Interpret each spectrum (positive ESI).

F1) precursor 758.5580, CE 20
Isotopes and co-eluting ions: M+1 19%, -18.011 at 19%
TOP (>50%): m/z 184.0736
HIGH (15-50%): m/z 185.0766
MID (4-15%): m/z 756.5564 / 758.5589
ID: Probably PC 34:3, C42H78NO8P, as [M+H]+. What was isolated is the M+2 isotope of that ion. RT 4.0 min.

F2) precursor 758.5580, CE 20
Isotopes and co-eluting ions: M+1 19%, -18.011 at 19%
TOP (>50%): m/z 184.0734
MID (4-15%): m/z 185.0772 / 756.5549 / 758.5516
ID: Probably PC 34:3, C42H78NO8P, as [M+H]+. What was isolated is the M+2 isotope of that ion. RT 4.0 min.

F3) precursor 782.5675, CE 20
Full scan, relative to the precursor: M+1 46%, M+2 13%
TOP (>50%): m/z 184.0733 [C5H15NO4P+]
HIGH (15-50%): m/z 782.5673 [C44H81NO8P+ (precursor)]
MID (4-15%): m/z 185.0763
ID: Likely formula C44H80NO8P ([M+H]+, ion C44H81NO8P+). Class: Glycerophospholipids. RT 4.0 min.

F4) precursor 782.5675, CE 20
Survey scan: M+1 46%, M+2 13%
TOP (>50%): m/z 184.0737 [C5H15NO4P+]
HIGH (15-50%): m/z 782.5670 [C44H81NO8P+ (precursor)]
MID (4-15%): m/z 185.0769
ID: Likely formula C44H80NO8P ([M+H]+, ion C44H81NO8P+). RT 4.0 min.

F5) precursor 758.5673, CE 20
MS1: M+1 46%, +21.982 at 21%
TOP (>50%): m/z 184.0734 [C5H15NO4P+]
HIGH (15-50%): m/z 758.5673 [C42H81NO8P+ (precursor)]
MID (4-15%): m/z 185.0766
ID: A weak lead: PC 34:2, C42H80NO8P, [M+H]+. RT 4.1 min.

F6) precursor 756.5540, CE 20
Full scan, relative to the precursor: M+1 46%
TOP (>50%): m/z 184.0736 [C5H15NO4P+]
LOW (<4%): m/z 185.0770 / 756.5519 [C42H79NO8P+ (precursor)]
ID: Likely formula C42H78NO8P ([M+H]+, ion C42H79NO8P+). RT 4.1 min.

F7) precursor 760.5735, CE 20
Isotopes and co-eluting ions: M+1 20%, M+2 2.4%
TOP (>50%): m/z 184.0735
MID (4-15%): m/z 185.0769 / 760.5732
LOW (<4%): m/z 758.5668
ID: A weak lead: PC 34:2, C42H80NO8P, [M+H]+. What was isolated is the M+2 isotope of that ion. RT 4.1 min.

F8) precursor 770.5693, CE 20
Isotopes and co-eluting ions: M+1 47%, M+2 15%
TOP (>50%): m/z 184.0739 [C5H15NO4P+]
HIGH (15-50%): m/z 311.2561 / 337.2731 [C21H37O3+] / 573.4880 [C37H65O4+] / 770.5682 [C43H81NO8P+ (precursor)]
MID (4-15%): m/z 185.0830 / 312.2612 / 574.4853 [C36H64NO4+] / 591.4913 [C37H68O3P+]
LOW (<4%): m/z 185.0611 / 339.2858 / 583.3945
ID: Tentative composition C43H81NO8P+. Class: Glycerophospholipids. A better scan would help confirm this. RT 4.1 min.

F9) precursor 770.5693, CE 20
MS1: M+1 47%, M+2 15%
TOP (>50%): m/z 184.0734 [C5H15NO4P+] / 311.2573 [C19H35O3+] / 337.2719 / 573.4852
HIGH (15-50%): m/z 313.2776 [C22H35N+•] / 338.2766 / 339.2849 / 574.4868 / 770.5654 [C43H81NO8P+ (precursor)]
MID (4-15%): m/z 109.1001 / 137.1346 / 185.0756 / 263.2330 / 309.2391 / 312.2595 / 312.2701 [C22H34N+] / 313.2609 / 314.2745 / 335.2517 / 575.4915 / 591.4811 / 591.5052 / 592.4961 [C36H66NO5+]
LOW (<4%): m/z 237.2170
ID: Tentative composition C43H81NO8P+. Class: Glycerophospholipids. A better scan would help confirm this. RT 4.2 min.

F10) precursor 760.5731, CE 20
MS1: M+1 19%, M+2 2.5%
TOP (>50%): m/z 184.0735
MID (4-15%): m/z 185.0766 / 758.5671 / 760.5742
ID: [M+H]+ of PC 34:2, C42H80NO8P. What was isolated is the M+2 isotope of that ion. RT 4.2 min.

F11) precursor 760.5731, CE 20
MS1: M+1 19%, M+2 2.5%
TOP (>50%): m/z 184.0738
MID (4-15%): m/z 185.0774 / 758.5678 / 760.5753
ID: Probably PC 34:2, C42H80NO8P, as [M+H]+. What was isolated is the M+2 isotope of that ion. RT 4.2 min.

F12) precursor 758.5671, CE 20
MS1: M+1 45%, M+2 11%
TOP (>50%): m/z 184.0737 [C5H15NO4P+]
HIGH (15-50%): m/z 758.5680 [C42H81NO8P+ (precursor)]
MID (4-15%): m/z 185.0774
ID: A weak lead: PC 34:2, C42H80NO8P, [M+H]+. RT 4.2 min.

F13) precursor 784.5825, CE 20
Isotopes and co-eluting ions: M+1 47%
TOP (>50%): m/z 184.0735 [C5H15NO4P+]
HIGH (15-50%): m/z 784.5845 [C44H83NO8P+ (precursor)]
MID (4-15%): m/z 185.0771
ID: Likely formula C44H82NO8P ([M+H]+, ion C44H83NO8P+). RT 4.2 min.

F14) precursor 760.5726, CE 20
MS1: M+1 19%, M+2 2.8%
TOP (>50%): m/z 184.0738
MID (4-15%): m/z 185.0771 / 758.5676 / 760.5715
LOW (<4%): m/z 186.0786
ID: Probably PC 34:2, C42H80NO8P, as [M+H]+. What was isolated is the M+2 isotope of that ion. RT 4.2 min.

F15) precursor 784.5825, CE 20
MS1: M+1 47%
TOP (>50%): m/z 184.0737 [C5H15NO4P+]
HIGH (15-50%): m/z 784.5837 [C44H83NO8P+ (precursor)]
MID (4-15%): m/z 185.0754
ID: Likely formula C44H82NO8P ([M+H]+, ion C44H83NO8P+). RT 4.2 min.

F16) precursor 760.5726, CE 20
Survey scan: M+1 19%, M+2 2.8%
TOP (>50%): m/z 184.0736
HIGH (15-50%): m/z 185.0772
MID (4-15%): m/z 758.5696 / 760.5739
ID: Probably PC 34:2, C42H80NO8P, as [M+H]+. What was isolated is the M+2 isotope of that ion. RT 4.2 min.

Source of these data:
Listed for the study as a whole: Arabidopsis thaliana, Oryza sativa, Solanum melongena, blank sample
Mass spectrometer: Waters XEVO-G2QTOF
Study: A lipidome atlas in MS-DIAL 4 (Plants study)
